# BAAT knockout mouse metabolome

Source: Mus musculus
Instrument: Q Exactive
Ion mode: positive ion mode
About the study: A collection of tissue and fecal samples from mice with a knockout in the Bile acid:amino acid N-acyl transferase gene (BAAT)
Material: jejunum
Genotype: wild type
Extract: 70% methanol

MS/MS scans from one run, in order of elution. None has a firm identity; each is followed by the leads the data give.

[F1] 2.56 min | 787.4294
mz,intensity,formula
70.0651,999,C4H8N+
72.0807,210,C4H10N+
84.0808,190,C5H10N+
129.1018,136,C6H13N2O+
130.0860,94,C6H12NO2+
141.1023,219,C7H13N2O+
147.1125,114,C6H15N2O2+
169.0971,121,C8H13N2O2+
216.0977,98,C8H14N3O4+
787.4294,692,precursor
C33H59N10O12+; most likely C33H58N10O12 as [M+H]+. No structure assigned.

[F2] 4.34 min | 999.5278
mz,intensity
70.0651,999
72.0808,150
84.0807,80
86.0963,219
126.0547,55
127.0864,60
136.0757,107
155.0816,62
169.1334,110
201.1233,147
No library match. Formula: undetermined. By mass alone: 169.1334 C9H17N2O+, 155.0816 C7H11N2O2+, 136.0757 C8H10NO+, 127.0864 C6H11N2O+, 126.0547 C6H8NO2+, 86.0963 C5H12N+, 84.0807 C5H10N+, 72.0808 C4H10N+, 70.0651 C4H8N+.

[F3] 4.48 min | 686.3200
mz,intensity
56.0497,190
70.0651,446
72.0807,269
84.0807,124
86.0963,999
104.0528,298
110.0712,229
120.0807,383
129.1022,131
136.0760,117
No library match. Formula: undetermined. By mass alone: 136.0760 C8H10NO+, 129.1022 C6H13N2O+, 120.0807 C8H10N+, 110.0712 C5H8N3+, 86.0963 C5H12N+, 84.0807 C5H10N+, 72.0807 C4H10N+, 70.0651 C4H8N+, 56.0497 C3H6N+.

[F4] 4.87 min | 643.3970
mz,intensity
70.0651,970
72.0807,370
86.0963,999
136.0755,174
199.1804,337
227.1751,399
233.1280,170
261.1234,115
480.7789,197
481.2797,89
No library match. Formula: undetermined. By mass alone: 136.0755 C8H10NO+, 86.0963 C5H12N+, 72.0807 C4H10N+, 70.0651 C4H8N+.

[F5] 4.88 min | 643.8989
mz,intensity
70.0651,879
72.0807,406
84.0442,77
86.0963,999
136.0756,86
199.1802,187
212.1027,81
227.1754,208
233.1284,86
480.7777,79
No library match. Formula: undetermined. By mass alone: 136.0756 C8H10NO+, 86.0963 C5H12N+, 84.0442 C4H6NO+, 72.0807 C4H10N+, 70.0651 C4H8N+.

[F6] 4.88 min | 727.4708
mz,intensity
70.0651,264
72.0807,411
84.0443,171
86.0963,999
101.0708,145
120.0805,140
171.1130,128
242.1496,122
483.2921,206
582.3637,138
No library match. Formula: undetermined. By mass alone: 171.1130 C8H15N2O2+, 120.0805 C8H10N+, 101.0708 C4H9N2O+, 86.0963 C5H12N+, 84.0443 C4H6NO+, 72.0807 C4H10N+, 70.0651 C4H8N+.

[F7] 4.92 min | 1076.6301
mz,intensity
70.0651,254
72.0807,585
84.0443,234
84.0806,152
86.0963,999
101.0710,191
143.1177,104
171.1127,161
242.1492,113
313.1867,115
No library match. Formula: undetermined. By mass alone: 171.1127 C8H15N2O2+, 143.1177 C7H15N2O+, 101.0710 C4H9N2O+, 86.0963 C5H12N+, 84.0806 C5H10N+, 84.0443 C4H6NO+, 72.0807 C4H10N+, 70.0651 C4H8N+.

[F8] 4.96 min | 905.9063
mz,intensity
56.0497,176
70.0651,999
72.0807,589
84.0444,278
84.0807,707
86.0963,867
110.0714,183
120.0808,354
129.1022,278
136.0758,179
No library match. Formula: undetermined. By mass alone: 136.0758 C8H10NO+, 129.1022 C6H13N2O+, 120.0808 C8H10N+, 110.0714 C5H8N3+, 86.0963 C5H12N+, 84.0807 C5H10N+, 84.0444 C4H6NO+, 72.0807 C4H10N+, 70.0651 C4H8N+, 56.0497 C3H6N+.

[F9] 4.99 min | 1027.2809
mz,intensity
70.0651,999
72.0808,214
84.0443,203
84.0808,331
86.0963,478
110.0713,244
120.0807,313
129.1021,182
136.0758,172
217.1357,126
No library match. Formula: undetermined. By mass alone: 136.0758 C8H10NO+, 129.1021 C6H13N2O+, 120.0807 C8H10N+, 110.0713 C5H8N3+, 86.0963 C5H12N+, 84.0808 C5H10N+, 84.0443 C4H6NO+, 72.0808 C4H10N+, 70.0651 C4H8N+.

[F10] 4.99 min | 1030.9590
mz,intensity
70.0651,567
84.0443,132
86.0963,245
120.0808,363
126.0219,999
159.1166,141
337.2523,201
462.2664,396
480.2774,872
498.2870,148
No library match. Formula: undetermined. By mass alone: 159.1166 C12H15+, 120.0808 C8H10N+, 86.0963 C5H12N+, 84.0443 C4H6NO+, 70.0651 C4H8N+.

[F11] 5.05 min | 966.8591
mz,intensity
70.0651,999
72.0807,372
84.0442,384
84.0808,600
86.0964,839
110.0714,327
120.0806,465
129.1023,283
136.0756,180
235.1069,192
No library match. Formula: undetermined. By mass alone: 136.0756 C8H10NO+, 129.1023 C6H13N2O+, 120.0806 C8H10N+, 110.0714 C5H8N3+, 86.0964 C5H12N+, 84.0808 C5H10N+, 84.0442 C4H6NO+, 72.0807 C4H10N+, 70.0651 C4H8N+.

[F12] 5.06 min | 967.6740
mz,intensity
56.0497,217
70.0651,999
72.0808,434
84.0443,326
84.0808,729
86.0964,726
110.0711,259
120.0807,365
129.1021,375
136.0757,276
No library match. Formula: undetermined. By mass alone: 136.0757 C8H10NO+, 129.1021 C6H13N2O+, 120.0807 C8H10N+, 110.0711 C5H8N3+, 86.0964 C5H12N+, 84.0808 C5H10N+, 84.0443 C4H6NO+, 72.0808 C4H10N+, 70.0651 C4H8N+, 56.0497 C3H6N+.

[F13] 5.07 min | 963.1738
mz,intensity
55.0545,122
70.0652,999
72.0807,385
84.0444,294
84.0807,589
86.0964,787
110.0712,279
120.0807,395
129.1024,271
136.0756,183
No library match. Formula: undetermined. By mass alone: 136.0756 C8H10NO+, 129.1024 C6H13N2O+, 120.0807 C8H10N+, 110.0712 C5H8N3+, 86.0964 C5H12N+, 84.0807 C5H10N+, 84.0444 C4H6NO+, 72.0807 C4H10N+, 70.0652 C4H8N+, 55.0545 C4H7+.

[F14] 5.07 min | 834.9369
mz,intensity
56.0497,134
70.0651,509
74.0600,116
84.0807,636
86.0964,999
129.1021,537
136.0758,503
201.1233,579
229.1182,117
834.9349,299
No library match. Formula: undetermined. By mass alone: 136.0758 C8H10NO+, 129.1021 C6H13N2O+, 86.0964 C5H12N+, 84.0807 C5H10N+, 74.0600 C3H8NO+, 70.0651 C4H8N+, 56.0497 C3H6N+.

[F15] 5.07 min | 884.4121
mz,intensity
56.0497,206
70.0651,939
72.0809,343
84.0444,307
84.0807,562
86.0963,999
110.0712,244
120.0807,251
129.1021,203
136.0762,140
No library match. Formula: undetermined. By mass alone: 136.0762 C8H10NO+, 129.1021 C6H13N2O+, 120.0807 C8H10N+, 110.0712 C5H8N3+, 86.0963 C5H12N+, 84.0807 C5H10N+, 84.0444 C4H6NO+, 72.0809 C4H10N+, 70.0651 C4H8N+, 56.0497 C3H6N+.

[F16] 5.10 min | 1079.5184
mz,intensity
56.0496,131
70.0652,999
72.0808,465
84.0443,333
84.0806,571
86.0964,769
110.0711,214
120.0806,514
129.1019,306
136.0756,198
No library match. Formula: undetermined. By mass alone: 136.0756 C8H10NO+, 129.1019 C6H13N2O+, 120.0806 C8H10N+, 110.0711 C5H8N3+, 86.0964 C5H12N+, 84.0806 C5H10N+, 84.0443 C4H6NO+, 72.0808 C4H10N+, 70.0652 C4H8N+, 56.0496 C3H6N+.

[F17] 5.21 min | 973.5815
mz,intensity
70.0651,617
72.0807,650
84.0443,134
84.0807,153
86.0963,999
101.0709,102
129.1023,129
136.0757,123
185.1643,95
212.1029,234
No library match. Formula: undetermined. By mass alone: 136.0757 C8H10NO+, 129.1023 C6H13N2O+, 101.0709 C4H9N2O+, 86.0963 C5H12N+, 84.0807 C5H10N+, 84.0443 C4H6NO+, 72.0807 C4H10N+, 70.0651 C4H8N+.

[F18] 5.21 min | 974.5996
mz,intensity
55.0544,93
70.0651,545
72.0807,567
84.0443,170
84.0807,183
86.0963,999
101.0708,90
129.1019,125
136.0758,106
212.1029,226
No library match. Formula: undetermined. By mass alone: 136.0758 C8H10NO+, 129.1019 C6H13N2O+, 101.0708 C4H9N2O+, 86.0963 C5H12N+, 84.0807 C5H10N+, 84.0443 C4H6NO+, 72.0807 C4H10N+, 70.0651 C4H8N+, 55.0544 C4H7+.

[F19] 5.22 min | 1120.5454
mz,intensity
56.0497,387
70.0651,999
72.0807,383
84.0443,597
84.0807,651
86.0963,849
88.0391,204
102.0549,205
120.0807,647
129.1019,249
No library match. Formula: undetermined. By mass alone: 129.1019 C6H13N2O+, 120.0807 C8H10N+, 102.0549 C4H8NO2+, 88.0391 C3H6NO2+, 86.0963 C5H12N+, 84.0807 C5H10N+, 84.0443 C4H6NO+, 72.0807 C4H10N+, 70.0651 C4H8N+, 56.0497 C3H6N+.

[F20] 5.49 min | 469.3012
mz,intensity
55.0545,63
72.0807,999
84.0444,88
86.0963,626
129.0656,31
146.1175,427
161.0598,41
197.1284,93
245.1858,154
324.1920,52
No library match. Tentative formulas, best first: C23H41N4O6+, score 0.49. By mass alone: 146.1175 C7H16NO2+, 86.0963 C5H12N+, 84.0444 C4H6NO+, 72.0807 C4H10N+, 55.0545 C4H7+.
